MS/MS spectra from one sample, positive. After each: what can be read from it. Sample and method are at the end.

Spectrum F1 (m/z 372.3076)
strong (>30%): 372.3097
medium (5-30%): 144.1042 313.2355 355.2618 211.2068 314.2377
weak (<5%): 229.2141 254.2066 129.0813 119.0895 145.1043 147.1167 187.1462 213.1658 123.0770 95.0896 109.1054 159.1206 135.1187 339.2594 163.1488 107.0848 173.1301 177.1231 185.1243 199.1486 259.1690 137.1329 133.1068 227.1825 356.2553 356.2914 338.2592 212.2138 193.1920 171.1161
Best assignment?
Best ion formula, uncertain: C21H42NO4+. RT = 328 s

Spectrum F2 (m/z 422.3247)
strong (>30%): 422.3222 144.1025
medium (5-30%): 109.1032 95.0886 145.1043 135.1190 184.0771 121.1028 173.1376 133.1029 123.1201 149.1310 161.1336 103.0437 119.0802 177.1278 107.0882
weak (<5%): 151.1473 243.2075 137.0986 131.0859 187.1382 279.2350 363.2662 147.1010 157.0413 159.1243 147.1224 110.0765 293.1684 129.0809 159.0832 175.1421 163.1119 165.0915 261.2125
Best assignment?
Small ions: 161.1336 C12H17+, 131.0859 C10H11+. No formula scored well. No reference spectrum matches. RT = 336 s

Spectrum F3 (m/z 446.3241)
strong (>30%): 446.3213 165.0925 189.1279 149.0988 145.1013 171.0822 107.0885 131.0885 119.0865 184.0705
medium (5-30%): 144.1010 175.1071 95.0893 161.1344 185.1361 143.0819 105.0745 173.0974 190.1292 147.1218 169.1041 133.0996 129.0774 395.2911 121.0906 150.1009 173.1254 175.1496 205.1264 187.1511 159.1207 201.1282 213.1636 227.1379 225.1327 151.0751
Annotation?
Small ions: 165.0925 C10H13O2+, 145.1013 C11H13+, 119.0865 C9H11+. No formula scored well. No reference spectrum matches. RT = 336 s

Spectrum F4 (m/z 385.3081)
strong (>30%): 367.2964 349.2889 [C26H37+ (loss of 2 H2O)] 239.1796 [C18H23+ (loss of C8H18O2)] 213.1633 [C16H21+ (loss of C10H20O2)] 295.2400 145.1034 185.1341 [C14H17+] 227.1780 [C17H23+ (loss of C9H18O2)] 187.1492 [C14H19+ (loss of C12H22O2)] 171.1172 [C13H15+] 159.1174 [C12H15+] 173.1333 [C13H17+] 199.1481 [C15H19+ (loss of C11H22O2)] 147.1193
medium (5-30%): 241.1954 [C18H25+ (loss of C8H16O2)] 183.1176 [C14H15+] 201.1642 [C15H21+ (loss of C11H20O2)] 253.1938 [C19H25+ (loss of C7H16O2)] 197.1339 [C15H17+ (loss of C11H24O2)] 255.2102 [C19H27+ (loss of C7H14O2)] 161.1324 [C12H17+] 113.1007 157.1033 119.0880 107.0879 175.1513 368.3036 189.1656 [C14H21+ (loss of C12H20O2)] 296.2421 135.1198 211.1484 [C16H19+ (loss of C10H22O2)] 105.0710 [C8H9+] 293.2242 350.2882 149.1358 254.2009
Identity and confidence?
Ion C26H41O2+, likely [M+H-2H2O]+ of C26H44O4; structure open. Likely class: Steroids and steroid derivatives. RT = 347 s.
Possible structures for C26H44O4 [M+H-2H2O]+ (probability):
0.46 CCC(=O)CCC(C)C1CCC2C3C(O)CC4CC(O)CCC4(C)C3CC(O)C12C
0.05 CC(=O)CCC(C)C1CCC2C3C(O)CC4(C)CC(O)CCC4(C)C3CC(O)C12C
0.49 other

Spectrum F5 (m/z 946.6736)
strong (>30%): 184.0741 [C5H15NO4P+] 496.3374
medium (5-30%): 497.3429 185.0771
weak (<5%): 498.3435
Identity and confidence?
Best ion formula, uncertain: C51H97NO12P+. RT = 350 s

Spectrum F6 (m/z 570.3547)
strong (>30%): 184.0746
medium (5-30%): 104.1100 509.2634 165.0920 [C10H13O2+] 185.0785 570.3541 [precursor]
weak (<5%): 510.2653 125.0007 146.9834
Annotation?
Likely the lipid LPC 22:5 (C30H52NO7P, [M+H]+). RT = 356 s

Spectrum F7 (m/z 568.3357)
strong (>30%): 184.0741 [C5H15NO4P+]
medium (5-30%): 509.2617 104.1102 510.2647 165.0913 [C10H13O2+] 146.9847 [C4H4O4P+] 185.0807 [C9H13O4+] 125.0036
weak (<5%): 363.2866 568.3348 [precursor] 104.0826 287.1918 465.2340
What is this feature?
Likely the lipid LPC 22:6 (C30H50NO7P, [M+H]+). RT = 358 s

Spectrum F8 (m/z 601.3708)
strong (>30%): 199.0214 [C6H8NaO6+]
medium (5-30%): 335.1831 [C17H28NaO5+] 184.0767 165.0936 287.1978 [C17H28NaO2+] 163.0045 181.0114 [C6H6NaO5+] 217.0336 200.0224 599.3490 423.3267
weak (<5%): 287.1664 201.1634 240.0550 288.2053 289.1742 161.1005 336.1916 107.0883 293.1382 146.9803 121.1056 485.2500 125.0002
What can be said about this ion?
Best ion formula, uncertain: C33H54NaO8+. RT = 361 s

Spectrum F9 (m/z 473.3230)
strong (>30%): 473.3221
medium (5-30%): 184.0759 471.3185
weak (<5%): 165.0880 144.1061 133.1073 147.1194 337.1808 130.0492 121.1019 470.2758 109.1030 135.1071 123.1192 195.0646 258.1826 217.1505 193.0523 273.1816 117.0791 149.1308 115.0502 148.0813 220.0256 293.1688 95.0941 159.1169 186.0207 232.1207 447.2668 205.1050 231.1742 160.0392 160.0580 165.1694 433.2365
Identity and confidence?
Small ions: 159.1169 C12H15+, 121.1019 C9H13+. No formula scored well. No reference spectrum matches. RT = 371 s

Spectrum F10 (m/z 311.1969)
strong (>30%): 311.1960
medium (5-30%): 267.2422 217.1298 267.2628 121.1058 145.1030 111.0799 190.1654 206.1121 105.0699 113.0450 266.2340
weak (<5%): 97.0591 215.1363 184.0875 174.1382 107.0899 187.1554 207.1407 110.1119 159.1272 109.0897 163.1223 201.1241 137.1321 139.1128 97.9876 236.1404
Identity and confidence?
Best ion formula, uncertain: C14H32O5P+. This scan alone may not settle the call. RT = 371 s

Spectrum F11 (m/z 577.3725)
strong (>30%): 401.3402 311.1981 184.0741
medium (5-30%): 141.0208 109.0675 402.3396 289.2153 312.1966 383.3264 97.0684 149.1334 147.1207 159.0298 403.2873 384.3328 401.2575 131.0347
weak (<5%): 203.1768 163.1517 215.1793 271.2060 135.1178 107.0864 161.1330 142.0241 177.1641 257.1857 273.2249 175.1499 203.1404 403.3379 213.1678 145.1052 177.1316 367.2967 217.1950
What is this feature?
Precursor loses C6H8O6 to 401.3402. Small ions: 149.1334 C11H17+. No formula scored well. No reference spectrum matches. RT = 372 s

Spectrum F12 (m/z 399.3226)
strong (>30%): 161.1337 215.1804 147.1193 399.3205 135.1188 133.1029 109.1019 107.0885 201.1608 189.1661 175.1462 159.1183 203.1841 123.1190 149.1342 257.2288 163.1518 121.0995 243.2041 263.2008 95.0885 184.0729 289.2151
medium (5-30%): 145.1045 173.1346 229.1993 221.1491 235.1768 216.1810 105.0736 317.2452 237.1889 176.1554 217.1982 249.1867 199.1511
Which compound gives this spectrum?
Small ions: 161.1337 C12H17+, 159.1183 C12H15+, 109.1019 C8H13+. No formula scored well. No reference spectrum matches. RT = 384 s

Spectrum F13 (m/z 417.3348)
strong (>30%): 399.3226 215.1804 [C16H23+] 175.1480 [C13H19+] 161.1338 [C12H17+] 201.1625 [C15H21+] 149.1339 [C11H17+] 243.2135 133.1028 237.1858 [C15H25O2+ (loss of C12H20O)] 109.1029 147.1185 135.1181 [C10H15+] 121.1038
medium (5-30%): 107.0889 223.1681 [C14H23O2+ (loss of C13H22O)] 229.1963 [C17H25+ (loss of C10H20O3)] 173.1325 [C13H17+] 400.3267 217.1939 [C16H25+] 95.0873 257.2222 189.1633 [C14H21+] 159.1174 [C12H15+] 119.0877 317.2450 203.1803 [C15H23+] 184.0773 187.1516 163.1486 [C12H19+] 216.1827 303.2317 [C20H31O2+ (loss of C7H14O)] 145.1040 177.1653 [C13H21+] 148.1240 176.1539 235.1661
What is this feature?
Composition C27H45O3+; not identified further. Likely class: Steroids and steroid derivatives. RT = 388 s

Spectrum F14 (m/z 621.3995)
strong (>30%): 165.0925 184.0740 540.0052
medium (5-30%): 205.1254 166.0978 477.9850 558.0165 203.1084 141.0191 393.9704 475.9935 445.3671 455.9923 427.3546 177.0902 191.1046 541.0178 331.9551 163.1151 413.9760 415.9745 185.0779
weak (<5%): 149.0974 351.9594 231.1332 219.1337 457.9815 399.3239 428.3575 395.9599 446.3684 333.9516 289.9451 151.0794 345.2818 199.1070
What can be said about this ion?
Precursor loses C6H8O6 to 445.3671. Small ions: 165.0925 C10H13O2+. No formula scored well. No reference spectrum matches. RT = 390 s

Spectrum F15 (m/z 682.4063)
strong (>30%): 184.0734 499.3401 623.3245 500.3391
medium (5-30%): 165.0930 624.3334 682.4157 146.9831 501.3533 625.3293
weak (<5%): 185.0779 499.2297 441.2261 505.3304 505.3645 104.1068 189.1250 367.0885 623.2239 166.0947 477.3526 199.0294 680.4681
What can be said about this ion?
Best ion formula, uncertain: C34H62NNaO9P+. This scan alone may not settle the call. RT = 398 s

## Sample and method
Source given for the study: animalia
Acquired on: maXis
Preparation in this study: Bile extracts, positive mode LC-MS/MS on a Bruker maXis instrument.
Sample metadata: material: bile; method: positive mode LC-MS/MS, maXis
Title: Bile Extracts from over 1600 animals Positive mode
Keywords: Bile Acids, Animals, Bile Salts
